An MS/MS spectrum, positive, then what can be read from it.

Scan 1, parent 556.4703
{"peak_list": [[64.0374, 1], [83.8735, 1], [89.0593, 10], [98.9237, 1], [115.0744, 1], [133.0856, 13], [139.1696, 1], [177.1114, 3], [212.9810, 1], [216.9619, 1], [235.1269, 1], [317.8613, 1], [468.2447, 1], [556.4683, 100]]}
By mass alone: 133.0856 C6H13O3+, 89.0593 C4H9O2+. Often a marker: 133.0856 (polyethylene glycol unit), 89.0593 (polyethylene glycol unit); isomers are possible. tR 777 s.

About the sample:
Source given for the study: environmental samples
MS platform: LTQ Orbitrap Elite
Preparation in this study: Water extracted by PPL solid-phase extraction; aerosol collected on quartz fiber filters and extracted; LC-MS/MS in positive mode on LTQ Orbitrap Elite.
Site: Imperial Beach
Latitude and longitude as deposited: 32.58 N, 117.13 W
Material: seawater or river water
Method: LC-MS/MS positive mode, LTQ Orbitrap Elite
Setting: surf zone
Extract: PPL solid-phase extraction
Title: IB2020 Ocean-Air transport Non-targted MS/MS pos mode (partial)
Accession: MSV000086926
